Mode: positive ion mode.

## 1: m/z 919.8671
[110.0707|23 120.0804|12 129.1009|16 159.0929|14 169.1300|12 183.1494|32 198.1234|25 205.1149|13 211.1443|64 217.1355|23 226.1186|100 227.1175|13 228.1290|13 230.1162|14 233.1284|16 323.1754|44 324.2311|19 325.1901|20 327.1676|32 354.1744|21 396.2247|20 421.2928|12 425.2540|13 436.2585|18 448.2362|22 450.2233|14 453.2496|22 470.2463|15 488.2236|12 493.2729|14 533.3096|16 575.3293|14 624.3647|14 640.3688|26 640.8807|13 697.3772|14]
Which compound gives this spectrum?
Fragments with one fitting formula: 120.0804 C8H10N+, 110.0707 C5H8N3+. Often a marker: 110.0707 (histidine immonium); isomers are possible. No formula scored well. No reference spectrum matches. It comes off at 328 s.

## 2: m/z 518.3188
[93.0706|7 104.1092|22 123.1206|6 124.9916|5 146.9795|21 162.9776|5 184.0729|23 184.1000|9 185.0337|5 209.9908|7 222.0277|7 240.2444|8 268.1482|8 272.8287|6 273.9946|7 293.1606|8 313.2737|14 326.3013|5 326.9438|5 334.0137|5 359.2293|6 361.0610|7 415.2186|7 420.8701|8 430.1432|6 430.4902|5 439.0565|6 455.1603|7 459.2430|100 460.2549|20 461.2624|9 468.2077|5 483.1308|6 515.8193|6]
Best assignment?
Ion formula C24H50NNaO7P+; adduct and structure open. A better scan would help confirm this. Some main peaks are unassigned, so the spectrum may be mixed. It comes off at 392 s.

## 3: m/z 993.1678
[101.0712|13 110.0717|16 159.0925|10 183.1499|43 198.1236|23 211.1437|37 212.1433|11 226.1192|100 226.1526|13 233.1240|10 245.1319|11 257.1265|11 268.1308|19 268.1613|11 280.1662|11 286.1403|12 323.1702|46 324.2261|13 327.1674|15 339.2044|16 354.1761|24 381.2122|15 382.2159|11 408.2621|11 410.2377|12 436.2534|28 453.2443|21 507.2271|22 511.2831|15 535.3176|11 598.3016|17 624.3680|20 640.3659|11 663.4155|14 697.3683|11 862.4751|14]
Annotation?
Fragments with one fitting formula: 159.0925 C10H11N2+, 101.0712 C4H9N2O+. No formula scored well. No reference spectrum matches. It comes off at 314 s.

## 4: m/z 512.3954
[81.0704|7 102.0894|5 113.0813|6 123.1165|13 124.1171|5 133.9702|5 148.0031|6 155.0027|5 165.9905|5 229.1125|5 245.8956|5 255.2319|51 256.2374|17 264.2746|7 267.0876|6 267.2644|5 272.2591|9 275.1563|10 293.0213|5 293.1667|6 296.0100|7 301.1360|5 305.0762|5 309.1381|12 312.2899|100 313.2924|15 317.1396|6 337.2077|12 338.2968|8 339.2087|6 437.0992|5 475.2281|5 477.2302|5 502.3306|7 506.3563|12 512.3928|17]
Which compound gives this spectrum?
Best ion formula, uncertain: C29H54NO6+. Estimated probability 0.54. It comes off at 420 s.
Fragment ions: 81.0704: C6H9+; 123.1165: C9H15+; 255.2319: C16H31O2+; 272.2591: C16H34NO2+; 312.2899: C19H38NO2+; 512.3928: C29H54NO6+ precursor

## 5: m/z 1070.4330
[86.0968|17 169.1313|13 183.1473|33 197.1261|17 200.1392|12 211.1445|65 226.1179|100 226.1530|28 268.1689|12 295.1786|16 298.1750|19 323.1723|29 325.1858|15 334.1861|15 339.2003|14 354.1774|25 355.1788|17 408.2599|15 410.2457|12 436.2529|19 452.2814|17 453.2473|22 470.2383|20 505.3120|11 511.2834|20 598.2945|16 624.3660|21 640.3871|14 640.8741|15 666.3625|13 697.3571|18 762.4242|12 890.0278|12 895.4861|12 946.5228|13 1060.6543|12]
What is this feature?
Fragments with one fitting formula: 86.0968 C5H12N+. Often a marker: 86.0968 (leucine or isoleucine immonium); isomers are possible. No formula scored well. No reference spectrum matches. It comes off at 323 s.

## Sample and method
Organism or sample type: Homo sapiens
Acquired on: maXis
Run details: clinical group: healthy; extract: methanol-water (4:1); method: positive ESI, C18 RP-UPLC, maXis Impact, 10 uL injection; material: breast milk
